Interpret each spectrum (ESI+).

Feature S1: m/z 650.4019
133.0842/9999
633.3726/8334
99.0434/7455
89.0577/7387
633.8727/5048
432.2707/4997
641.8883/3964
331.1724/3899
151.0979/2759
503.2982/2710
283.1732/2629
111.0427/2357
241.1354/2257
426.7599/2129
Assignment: Composition C28H60NO15+; not identified further. This scan alone may not settle the call. It comes off at 43 s.

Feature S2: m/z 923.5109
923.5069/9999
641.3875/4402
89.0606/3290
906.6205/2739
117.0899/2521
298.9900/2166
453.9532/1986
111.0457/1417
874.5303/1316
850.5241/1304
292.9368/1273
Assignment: Best ion formula, uncertain: C47H81KO13P+. It comes off at 341 s.

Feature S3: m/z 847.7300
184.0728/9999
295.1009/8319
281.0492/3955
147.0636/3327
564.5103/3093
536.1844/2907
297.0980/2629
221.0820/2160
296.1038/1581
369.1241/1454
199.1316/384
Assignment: A weak lead: PC O-40:1, C48H96NO7P, [M+NH4]+. It comes off at 433 s.

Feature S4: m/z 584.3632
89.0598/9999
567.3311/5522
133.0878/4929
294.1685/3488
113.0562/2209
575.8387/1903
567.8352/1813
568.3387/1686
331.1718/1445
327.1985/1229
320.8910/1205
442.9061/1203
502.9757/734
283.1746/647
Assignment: Precursor loses NH3 to 567.3311. Fragments with one fitting formula: 89.0598 C4H9O2+. It comes off at 50 s.

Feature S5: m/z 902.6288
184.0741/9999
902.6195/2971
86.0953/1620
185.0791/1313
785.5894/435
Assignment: Probably PC 44:8;O, C52H88NO9P, as [M+H]+. It comes off at 381 s.
Peak assignments: m/z 86.0953 C5H12N+; m/z 184.0741 C5H15NO4P+; m/z 902.6195 C52H89NO9P+ (precursor)

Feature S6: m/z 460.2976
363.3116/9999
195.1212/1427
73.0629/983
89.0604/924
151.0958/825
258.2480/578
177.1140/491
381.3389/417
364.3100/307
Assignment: [M+NH4]+ of C20H42O8S; a weak lead is CCCCCCCCCCCCOCCOCCOCCOCCOS(=O)(=O)O or something close to it. It comes off at 185 s.
Peak assignments: m/z 89.0604 C4H9O2+; m/z 151.0958 C6H15O4+; m/z 363.3116 C20H43O5+ (loss of H3NO3S)
Ranked candidates for C20H42O8S [M+NH4]+: CCCCCCCCCCCCOCCOCCOCCOCCOS(=O)(=O)O 61%; other 39%

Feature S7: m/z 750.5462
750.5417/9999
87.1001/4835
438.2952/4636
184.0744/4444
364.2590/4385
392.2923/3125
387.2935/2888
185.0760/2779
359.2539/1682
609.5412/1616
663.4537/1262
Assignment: Best ion formula, uncertain: C43H77NO7P+. It comes off at 396 s.
Peak assignments: m/z 364.2590 C18H39NO4P+; m/z 387.2935 C28H37N+•; m/z 438.2952 C21H45NO6P+; m/z 750.5417 C43H77NO7P+ (precursor)

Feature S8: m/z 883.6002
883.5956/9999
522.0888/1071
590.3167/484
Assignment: Best ion formula, uncertain: C43H88NaO16+. This ion alone may not settle the call. It comes off at 199 s.

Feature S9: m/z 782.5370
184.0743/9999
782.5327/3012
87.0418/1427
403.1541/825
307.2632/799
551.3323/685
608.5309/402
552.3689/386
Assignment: Best ion formula, uncertain: C43H77NO9P+. It comes off at 285 s.
Peak assignments: m/z 307.2632 C20H35O2+; m/z 551.3323 C27H52O9P+; m/z 782.5327 C43H77NO9P+ (precursor)

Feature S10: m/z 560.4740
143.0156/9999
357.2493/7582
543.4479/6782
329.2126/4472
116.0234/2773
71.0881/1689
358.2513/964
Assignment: Best ion formula, uncertain: C32H66NO4S+. This scan alone may not settle the call. It comes off at 410 s.

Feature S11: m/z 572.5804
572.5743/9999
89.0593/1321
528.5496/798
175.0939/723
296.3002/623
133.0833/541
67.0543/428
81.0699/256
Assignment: Fragments with one fitting formula: 89.0593 C4H9O2+, 81.0699 C6H9+, 67.0543 C5H7+. It comes off at 399 s.

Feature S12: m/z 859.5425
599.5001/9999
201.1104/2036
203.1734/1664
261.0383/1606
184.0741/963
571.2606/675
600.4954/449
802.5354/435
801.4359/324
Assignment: Probably PI 36:4, C45H79O13P, as [M+H]+. It comes off at 331 s.
Peak assignments: m/z 599.5001 C39H67O4+

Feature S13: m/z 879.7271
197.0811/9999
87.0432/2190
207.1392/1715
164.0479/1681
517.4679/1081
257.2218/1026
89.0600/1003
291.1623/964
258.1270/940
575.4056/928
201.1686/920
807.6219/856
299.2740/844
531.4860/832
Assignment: Best ion formula, uncertain: C58H96NaO4+. This ion alone may not settle the call. It comes off at 459 s.
Peak assignments: m/z 87.0432 C4H7O2+; m/z 197.0811 C10H13O4+; m/z 299.2740 C22H35+; m/z 807.6219 C53H84NaO4+ (loss of C5H12)

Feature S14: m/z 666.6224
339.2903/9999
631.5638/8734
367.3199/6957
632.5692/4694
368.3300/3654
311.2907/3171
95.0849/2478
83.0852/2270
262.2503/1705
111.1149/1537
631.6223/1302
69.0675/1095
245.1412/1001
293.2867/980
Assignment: Fragments with one fitting formula: 95.0849 C7H11+, 83.0852 C6H11+. It comes off at 426 s.

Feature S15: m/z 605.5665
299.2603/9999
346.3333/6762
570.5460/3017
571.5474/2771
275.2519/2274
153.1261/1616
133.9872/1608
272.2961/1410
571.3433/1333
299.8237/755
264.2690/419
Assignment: Ranked ion formulas (unconfirmed): C38H73N2O3+ (score 0.36, explains 70%). It comes off at 411 s.

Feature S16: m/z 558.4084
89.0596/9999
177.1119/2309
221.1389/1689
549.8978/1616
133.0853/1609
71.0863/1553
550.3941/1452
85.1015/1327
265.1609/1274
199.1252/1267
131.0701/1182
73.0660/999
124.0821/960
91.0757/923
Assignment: Fragments with one fitting formula: 91.0757 C4H11O2+, 89.0596 C4H9O2+, 85.1015 C6H13+, 71.0863 C5H11+. It comes off at 194 s.

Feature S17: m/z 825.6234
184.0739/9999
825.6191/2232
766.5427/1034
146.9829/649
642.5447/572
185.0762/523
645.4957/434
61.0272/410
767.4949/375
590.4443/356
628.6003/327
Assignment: Best ion formula, uncertain: C47H87NO8P+. It comes off at 413 s.

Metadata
Instrument: 6560 Q-TOF LC/MS
Study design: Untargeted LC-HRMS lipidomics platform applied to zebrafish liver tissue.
Run type: pooled QC
Dataset: Lipidomics of zebrafish liver tissues
Keywords: lipidomics
